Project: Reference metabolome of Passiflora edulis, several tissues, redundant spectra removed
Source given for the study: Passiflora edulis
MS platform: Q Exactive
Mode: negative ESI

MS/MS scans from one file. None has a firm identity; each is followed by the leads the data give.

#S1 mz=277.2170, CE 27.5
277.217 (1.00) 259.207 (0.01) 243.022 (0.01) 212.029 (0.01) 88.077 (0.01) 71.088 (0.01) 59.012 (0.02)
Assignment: Composition C18H29O2-; not identified further.

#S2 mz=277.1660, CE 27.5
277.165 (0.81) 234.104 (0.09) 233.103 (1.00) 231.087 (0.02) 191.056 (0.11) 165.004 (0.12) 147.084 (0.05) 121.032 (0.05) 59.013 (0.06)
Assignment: Candidate ion formulas, none certain: C13H25O6-, score 0.71. If right, neutral C13H26O6, [M-H]-. Assuming C13H25O6-: main product ions: 233.103 C10H17O6-, 191.056 C7H11O6-, 59.013 C2H3O2-. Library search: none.

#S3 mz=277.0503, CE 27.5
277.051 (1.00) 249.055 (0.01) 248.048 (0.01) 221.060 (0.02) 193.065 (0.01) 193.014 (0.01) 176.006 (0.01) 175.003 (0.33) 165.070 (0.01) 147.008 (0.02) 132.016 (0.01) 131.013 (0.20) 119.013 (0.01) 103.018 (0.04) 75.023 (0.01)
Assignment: Tentative composition C17H9O4-.

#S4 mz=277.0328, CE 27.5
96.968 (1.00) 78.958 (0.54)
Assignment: Composition C6H14O10P-; not identified further.

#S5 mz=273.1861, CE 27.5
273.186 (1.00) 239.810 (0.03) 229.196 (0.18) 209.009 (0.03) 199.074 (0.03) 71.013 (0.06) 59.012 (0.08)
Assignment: Ion C18H25O2-, likely [M-H]- of C18H26O2; structure open.

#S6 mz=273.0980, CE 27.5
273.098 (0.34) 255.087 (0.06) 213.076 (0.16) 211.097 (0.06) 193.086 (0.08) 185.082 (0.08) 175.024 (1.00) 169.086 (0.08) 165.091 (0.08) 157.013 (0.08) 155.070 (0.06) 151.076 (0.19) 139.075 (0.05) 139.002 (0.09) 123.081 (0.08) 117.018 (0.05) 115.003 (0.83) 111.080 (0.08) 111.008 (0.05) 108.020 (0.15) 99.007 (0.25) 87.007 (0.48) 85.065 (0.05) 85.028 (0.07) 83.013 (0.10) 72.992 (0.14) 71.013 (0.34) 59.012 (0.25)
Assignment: Tentative composition C12H17O7-. This spectrum alone may not be enough to confirm it.

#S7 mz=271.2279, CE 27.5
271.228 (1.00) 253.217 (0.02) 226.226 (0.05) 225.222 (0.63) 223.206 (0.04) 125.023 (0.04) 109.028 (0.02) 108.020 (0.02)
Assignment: Composition C16H31O3-; not identified further.

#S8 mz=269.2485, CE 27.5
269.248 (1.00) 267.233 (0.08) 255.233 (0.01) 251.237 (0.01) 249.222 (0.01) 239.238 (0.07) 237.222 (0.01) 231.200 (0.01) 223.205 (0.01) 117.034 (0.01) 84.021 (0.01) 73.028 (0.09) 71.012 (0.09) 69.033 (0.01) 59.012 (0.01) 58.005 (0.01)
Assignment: Tentative composition C17H33O2-. This spectrum alone may not be enough to confirm it.

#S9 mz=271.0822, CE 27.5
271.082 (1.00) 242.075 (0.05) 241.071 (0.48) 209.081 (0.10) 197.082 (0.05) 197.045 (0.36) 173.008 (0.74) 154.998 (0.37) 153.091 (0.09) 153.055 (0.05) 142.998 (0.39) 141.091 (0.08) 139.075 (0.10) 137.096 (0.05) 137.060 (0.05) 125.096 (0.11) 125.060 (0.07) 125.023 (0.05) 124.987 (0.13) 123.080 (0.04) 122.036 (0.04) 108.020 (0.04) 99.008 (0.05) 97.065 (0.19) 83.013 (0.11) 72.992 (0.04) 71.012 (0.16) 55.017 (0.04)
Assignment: Neutral losses: CH2O to 241.071. Fragments with one fitting formula: 122.036 C5H4N3O-, 108.020 C4H2N3O-. Formula: undetermined. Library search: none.

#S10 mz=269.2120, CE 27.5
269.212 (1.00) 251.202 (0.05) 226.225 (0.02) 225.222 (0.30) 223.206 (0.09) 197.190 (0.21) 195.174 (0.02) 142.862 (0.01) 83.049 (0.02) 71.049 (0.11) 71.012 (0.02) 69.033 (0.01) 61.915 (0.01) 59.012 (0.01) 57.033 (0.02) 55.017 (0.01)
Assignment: Tentative composition C16H29O3-. This spectrum alone may not be enough to confirm it.

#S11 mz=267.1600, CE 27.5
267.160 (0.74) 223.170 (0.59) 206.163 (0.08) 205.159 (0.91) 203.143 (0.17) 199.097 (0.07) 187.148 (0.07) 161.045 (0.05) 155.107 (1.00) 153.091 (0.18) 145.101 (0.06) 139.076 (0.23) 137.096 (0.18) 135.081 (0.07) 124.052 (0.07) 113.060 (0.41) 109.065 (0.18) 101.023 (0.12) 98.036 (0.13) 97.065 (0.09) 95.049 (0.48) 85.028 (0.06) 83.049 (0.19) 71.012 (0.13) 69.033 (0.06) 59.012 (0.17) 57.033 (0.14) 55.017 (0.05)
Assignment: Tentative composition C15H23O4-. This spectrum alone may not be enough to confirm it.

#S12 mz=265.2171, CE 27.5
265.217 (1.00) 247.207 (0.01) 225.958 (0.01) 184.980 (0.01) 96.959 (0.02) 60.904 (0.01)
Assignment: Tentative composition C17H29O2-.

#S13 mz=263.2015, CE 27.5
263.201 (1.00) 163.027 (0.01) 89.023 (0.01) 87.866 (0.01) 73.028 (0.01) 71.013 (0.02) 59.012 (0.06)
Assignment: Composition C17H27O2-; not identified further.

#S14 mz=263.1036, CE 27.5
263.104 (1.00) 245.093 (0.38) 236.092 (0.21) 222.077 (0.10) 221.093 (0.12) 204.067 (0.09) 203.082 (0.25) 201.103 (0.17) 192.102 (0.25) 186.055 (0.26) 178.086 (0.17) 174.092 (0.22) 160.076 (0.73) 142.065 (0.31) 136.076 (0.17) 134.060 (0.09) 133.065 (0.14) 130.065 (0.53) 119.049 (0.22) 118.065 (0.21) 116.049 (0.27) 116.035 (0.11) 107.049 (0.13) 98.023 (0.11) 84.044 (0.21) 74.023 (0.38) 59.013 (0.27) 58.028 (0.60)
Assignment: Tentative composition C13H15N2O4-.

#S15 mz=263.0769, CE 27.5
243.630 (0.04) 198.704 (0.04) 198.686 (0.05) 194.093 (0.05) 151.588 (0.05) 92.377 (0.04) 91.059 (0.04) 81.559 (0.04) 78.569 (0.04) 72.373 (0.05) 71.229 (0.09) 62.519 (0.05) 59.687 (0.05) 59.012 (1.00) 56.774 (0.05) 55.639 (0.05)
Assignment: Ion C10H15O8-, likely [M-H]- of C10H16O8; structure open.

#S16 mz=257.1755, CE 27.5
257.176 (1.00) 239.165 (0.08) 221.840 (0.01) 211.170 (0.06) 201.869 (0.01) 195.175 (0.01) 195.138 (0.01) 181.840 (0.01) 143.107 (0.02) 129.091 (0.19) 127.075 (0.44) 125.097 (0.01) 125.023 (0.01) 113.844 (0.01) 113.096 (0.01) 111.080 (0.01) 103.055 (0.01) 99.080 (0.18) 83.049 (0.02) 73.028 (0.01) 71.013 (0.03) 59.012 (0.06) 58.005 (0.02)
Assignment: Neutral losses: H2O to 239.165, CH2O2 to 211.170. Formula: undetermined. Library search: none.

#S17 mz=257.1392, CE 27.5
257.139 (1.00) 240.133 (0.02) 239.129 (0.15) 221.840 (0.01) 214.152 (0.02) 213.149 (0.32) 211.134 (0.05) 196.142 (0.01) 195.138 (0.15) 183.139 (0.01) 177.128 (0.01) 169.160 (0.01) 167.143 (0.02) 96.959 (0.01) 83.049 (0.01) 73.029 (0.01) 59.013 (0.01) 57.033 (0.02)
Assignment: Composition C13H21O5-; not identified further. Confidence 0.99.
Peak assignments: 257.139 C13H21O5- precursor; 239.129 C13H19O4- (loss of H2O); 211.134 C12H19O3- (loss of CH2O2); 195.138 C12H19O2- (loss of CH2O3)

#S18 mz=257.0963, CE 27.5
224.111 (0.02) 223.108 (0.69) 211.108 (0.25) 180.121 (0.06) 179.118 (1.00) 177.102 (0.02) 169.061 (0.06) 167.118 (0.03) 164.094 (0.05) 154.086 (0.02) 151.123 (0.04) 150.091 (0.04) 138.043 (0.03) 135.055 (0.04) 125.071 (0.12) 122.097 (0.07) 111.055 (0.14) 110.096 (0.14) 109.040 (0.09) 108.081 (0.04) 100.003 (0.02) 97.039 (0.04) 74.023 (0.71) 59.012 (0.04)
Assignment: Neutral losses: H2S to 223.108. Formula: undetermined. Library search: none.

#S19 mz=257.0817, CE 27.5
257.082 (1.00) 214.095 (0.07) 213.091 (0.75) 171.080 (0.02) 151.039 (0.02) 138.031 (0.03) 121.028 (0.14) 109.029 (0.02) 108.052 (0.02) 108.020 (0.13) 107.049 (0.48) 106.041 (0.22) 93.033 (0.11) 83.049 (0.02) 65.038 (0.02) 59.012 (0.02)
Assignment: Neutral losses: CO2 to 213.091. Fragments with one fitting formula: 108.020 C4H2N3O-, 106.041 C5H4N3-. Formula: undetermined. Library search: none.
